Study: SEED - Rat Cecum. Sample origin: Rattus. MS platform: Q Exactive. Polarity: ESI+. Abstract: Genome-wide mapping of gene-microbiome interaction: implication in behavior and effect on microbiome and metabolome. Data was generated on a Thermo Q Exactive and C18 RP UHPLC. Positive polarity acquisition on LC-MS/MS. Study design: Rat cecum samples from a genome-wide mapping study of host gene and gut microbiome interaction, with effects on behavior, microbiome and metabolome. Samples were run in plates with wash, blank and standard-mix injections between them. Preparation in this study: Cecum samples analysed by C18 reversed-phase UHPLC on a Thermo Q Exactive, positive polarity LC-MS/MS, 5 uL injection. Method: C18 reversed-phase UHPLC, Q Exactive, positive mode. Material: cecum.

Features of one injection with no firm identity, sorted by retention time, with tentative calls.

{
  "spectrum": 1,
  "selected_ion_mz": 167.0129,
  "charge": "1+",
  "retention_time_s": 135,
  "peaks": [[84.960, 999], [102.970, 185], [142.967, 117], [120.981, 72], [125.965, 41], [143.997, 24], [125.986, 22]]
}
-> Likely calcium adduct ion: CaC5H7N2O2+.

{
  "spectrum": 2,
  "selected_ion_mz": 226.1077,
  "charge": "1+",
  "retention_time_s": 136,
  "peaks": [[226.108, 999, "C11H16NO4+ precursor"], [126.055, 725, "C6H8NO2+"], [157.061, 329], [101.060, 251, "C5H9O2+"], [55.055, 106, "C4H7+"], [83.049, 59, "C5H7O+"]]
}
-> Ion formula probably C11H16NO4+.
Candidates for C11H15NO4 [M+H]+, with the chance of each: 5-(3-hydroxy-2-methyl-4-oxo-1-pyridinyl)pentanoic acid, Cc1c(O)c(=O)ccn1CCCCC(=O)O (35%); other (65%)

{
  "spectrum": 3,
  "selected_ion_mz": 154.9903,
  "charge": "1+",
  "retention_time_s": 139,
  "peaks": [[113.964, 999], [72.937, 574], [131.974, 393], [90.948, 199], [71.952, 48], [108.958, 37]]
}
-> Likely inorganic or metal-containing ion.

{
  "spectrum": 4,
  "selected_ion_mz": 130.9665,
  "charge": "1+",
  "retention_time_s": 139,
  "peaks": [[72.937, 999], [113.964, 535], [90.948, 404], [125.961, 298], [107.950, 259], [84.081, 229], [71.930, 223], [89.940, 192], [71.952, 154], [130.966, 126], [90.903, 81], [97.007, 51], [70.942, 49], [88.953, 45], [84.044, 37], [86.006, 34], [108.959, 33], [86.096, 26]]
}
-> Likely inorganic or metal-containing ion.

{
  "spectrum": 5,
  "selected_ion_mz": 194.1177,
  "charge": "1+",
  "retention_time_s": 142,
  "peaks": [[194.117, 999, "C11H16NO2+ precursor"], [135.044, 665, "C8H7O2+"], [58.066, 186, "C3H8N+"], [107.049, 41, "C7H7O+"], [71.952, 33], [136.047, 30], [133.101, 15]]
}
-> Tentatively (4-carboxyphenyl)methyl-trimethylazanium, C[N+](C)(C)Cc1ccc(C(=O)O)cc1 or a related isomer (C11H16NO2, [M]+).
Candidates for C11H16NO2 [M]+, with the chance of each: (4-carboxyphenyl)methyl-trimethylazanium, C[N+](C)(C)Cc1ccc(C(=O)O)cc1 (35%); (3-carboxyphenyl)methyl-trimethylazanium, C[N+](C)(C)Cc1cccc(C(=O)O)c1 (6%); other (59%)

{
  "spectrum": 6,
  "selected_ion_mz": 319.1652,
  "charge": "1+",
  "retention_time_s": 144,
  "peaks": [[319.165, 999, "C17H23N2O4+ precursor"], [219.113, 237, "C12H15N2O2+"], [84.081, 31, "C5H10N+"], [279.036, 27], [108.867, 25], [57.982, 24]]
}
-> Ion C17H23N2O4+, likely [M+H]+ of C17H22N2O4; structure open.

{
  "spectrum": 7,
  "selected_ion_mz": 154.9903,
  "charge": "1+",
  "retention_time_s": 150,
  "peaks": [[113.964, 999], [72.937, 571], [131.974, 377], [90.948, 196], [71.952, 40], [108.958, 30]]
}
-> Likely inorganic or metal-containing ion.

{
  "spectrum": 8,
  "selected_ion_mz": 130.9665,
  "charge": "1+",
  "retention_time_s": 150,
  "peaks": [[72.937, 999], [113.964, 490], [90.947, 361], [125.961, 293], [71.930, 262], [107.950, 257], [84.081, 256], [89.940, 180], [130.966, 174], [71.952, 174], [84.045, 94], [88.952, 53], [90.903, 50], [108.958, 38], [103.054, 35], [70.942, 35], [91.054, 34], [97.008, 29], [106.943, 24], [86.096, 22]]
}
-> Likely inorganic or metal-containing ion.

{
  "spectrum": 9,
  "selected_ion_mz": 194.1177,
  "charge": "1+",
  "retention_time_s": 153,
  "peaks": [[194.117, 999, "C11H16NO2+ precursor"], [135.044, 683, "C8H7O2+"], [58.066, 214, "C3H8N+"], [71.952, 38], [136.047, 16], [107.049, 14]]
}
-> Tentatively (4-carboxyphenyl)methyl-trimethylazanium, C[N+](C)(C)Cc1ccc(C(=O)O)cc1 (C11H16NO2, [M]+).
Candidates for C11H16NO2 [M]+, with the chance of each: (4-carboxyphenyl)methyl-trimethylazanium, C[N+](C)(C)Cc1ccc(C(=O)O)cc1 (58%); (3-carboxyphenyl)methyl-trimethylazanium, C[N+](C)(C)Cc1cccc(C(=O)O)c1 (6%); other (36%)

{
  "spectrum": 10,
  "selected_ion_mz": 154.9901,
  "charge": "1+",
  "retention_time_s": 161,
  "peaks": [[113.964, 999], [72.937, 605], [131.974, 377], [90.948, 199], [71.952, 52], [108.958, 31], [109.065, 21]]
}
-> Likely inorganic or metal-containing ion.

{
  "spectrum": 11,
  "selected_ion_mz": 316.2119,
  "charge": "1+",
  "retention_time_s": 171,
  "peaks": [[130.086, 999, "C6H12NO2+"], [316.212, 311, "C16H30NO5+ precursor"], [112.076, 305, "C6H10NO+"], [84.081, 233, "C5H10N+"], [101.060, 74, "C5H9O2+"], [131.090, 25], [100.076, 21]]
}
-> Ion C16H30NO5+, likely [M+H]+ of C16H29NO5; structure open.

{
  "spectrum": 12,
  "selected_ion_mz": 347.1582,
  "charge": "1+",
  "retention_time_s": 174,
  "peaks": [[347.159, 999, "C16H24N2NaO5+ precursor"], [204.064, 221, "C9H11NNaO3+"], [222.074, 162, "C9H13NNaO4+"], [289.217, 62], [329.212, 57], [205.047, 52, "C9H10NaO4+"], [131.941, 43], [167.891, 42], [78.011, 34], [75.939, 33], [66.891, 31]]
}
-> Ion C16H24N2NaO5+, likely [M+Na]+ of C16H24N2O5; structure open. This scan alone may not settle the call.

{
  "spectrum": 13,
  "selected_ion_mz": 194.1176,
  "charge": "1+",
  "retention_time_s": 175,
  "peaks": [[194.117, 999, "C11H16NO2+ precursor"], [135.044, 587, "C8H7O2+"], [58.066, 198, "C3H8N+"], [71.952, 63], [107.049, 37, "C7H7O+"], [111.968, 31], [138.128, 28, "C9H16N+"], [112.978, 27], [136.047, 27], [130.989, 26], [152.107, 13]]
}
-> Tentatively (4-carboxyphenyl)methyl-trimethylazanium, C[N+](C)(C)Cc1ccc(C(=O)O)cc1 (C11H16NO2, [M]+).
Candidates for C11H16NO2 [M]+, with the chance of each: (4-carboxyphenyl)methyl-trimethylazanium, C[N+](C)(C)Cc1ccc(C(=O)O)cc1 (57%); (3-carboxyphenyl)methyl-trimethylazanium, C[N+](C)(C)Cc1cccc(C(=O)O)c1 (6%); other (37%)

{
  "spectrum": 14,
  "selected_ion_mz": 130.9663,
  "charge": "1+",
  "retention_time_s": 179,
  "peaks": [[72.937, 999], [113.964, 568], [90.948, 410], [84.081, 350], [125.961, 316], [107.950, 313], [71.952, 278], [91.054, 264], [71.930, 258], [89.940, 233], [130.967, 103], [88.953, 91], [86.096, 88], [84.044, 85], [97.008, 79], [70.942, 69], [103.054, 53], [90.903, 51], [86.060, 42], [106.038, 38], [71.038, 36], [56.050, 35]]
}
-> Likely inorganic or metal-containing ion.

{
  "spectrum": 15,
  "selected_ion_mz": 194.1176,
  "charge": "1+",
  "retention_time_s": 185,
  "peaks": [[194.117, 999, "C11H16NO2+ precursor"], [135.044, 566, "C8H7O2+"], [58.066, 192, "C3H8N+"], [71.952, 76], [130.989, 33], [107.049, 32, "C7H7O+"], [111.968, 26], [136.047, 16], [112.978, 15]]
}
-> Ion C11H16NO2+, likely [M]+ of C11H16NO2; structure open.
Candidates for C11H16NO2 [M]+, with the chance of each: (4-carboxyphenyl)methyl-trimethylazanium, C[N+](C)(C)Cc1ccc(C(=O)O)cc1 (48%); (3-carboxyphenyl)methyl-trimethylazanium, C[N+](C)(C)Cc1cccc(C(=O)O)c1 (3%); other (49%)

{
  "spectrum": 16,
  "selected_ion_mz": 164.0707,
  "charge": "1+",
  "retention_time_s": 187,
  "peaks": [[136.076, 999, "C8H10NO+"], [164.070, 232, "C9H10NO2+ precursor"], [137.079, 44], [140.071, 28], [91.054, 25]]
}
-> Ion formula probably C9H10NO2+. This scan alone may not settle the call.
Candidates for C9H11NO3 [M+H-H2O]+, with the chance of each: Tyrosine, NC(Cc1ccc(O)cc1)C(=O)O (22%); other (78%)

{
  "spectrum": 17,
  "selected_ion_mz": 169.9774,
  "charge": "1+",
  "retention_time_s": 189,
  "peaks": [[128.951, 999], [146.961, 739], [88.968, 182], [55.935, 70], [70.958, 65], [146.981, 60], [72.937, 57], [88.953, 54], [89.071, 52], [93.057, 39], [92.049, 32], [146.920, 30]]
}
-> Likely inorganic or metal-containing ion.

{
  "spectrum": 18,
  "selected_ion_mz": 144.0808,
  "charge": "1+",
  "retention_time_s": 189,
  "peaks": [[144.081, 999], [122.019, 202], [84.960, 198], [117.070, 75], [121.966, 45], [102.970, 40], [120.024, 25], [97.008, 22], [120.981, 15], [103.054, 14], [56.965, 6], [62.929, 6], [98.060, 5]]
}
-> Ion formula C10H10N+; adduct and structure open. Another ion of the same compound would help confirm this.

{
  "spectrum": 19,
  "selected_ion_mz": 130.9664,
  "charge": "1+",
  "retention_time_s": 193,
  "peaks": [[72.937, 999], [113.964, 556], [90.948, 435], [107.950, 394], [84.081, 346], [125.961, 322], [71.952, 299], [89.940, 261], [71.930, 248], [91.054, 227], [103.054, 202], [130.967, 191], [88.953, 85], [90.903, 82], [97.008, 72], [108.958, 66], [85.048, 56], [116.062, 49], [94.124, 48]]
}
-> Likely inorganic or metal-containing ion.

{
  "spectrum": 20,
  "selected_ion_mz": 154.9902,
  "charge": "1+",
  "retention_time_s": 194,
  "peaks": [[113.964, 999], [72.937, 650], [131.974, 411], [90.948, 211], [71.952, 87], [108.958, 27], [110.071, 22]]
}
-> Likely inorganic or metal-containing ion.

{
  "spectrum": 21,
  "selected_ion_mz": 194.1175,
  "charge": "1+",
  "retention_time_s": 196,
  "peaks": [[194.117, 999, "C11H16NO2+ precursor"], [135.044, 668, "C8H7O2+"], [58.066, 207, "C3H8N+"], [71.952, 39], [111.968, 36], [112.979, 29], [136.047, 28], [130.989, 27], [107.049, 25]]
}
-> Tentatively (4-carboxyphenyl)methyl-trimethylazanium, C[N+](C)(C)Cc1ccc(C(=O)O)cc1 (C11H16NO2, [M]+).
Candidates for C11H16NO2 [M]+, with the chance of each: (4-carboxyphenyl)methyl-trimethylazanium, C[N+](C)(C)Cc1ccc(C(=O)O)cc1 (58%); (3-carboxyphenyl)methyl-trimethylazanium, C[N+](C)(C)Cc1cccc(C(=O)O)c1 (6%); other (36%)

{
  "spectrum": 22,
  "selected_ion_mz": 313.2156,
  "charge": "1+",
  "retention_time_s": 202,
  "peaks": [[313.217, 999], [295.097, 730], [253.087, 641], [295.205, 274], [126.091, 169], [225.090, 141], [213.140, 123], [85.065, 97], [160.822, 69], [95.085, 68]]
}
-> Ion formula probably C21H29O2+.
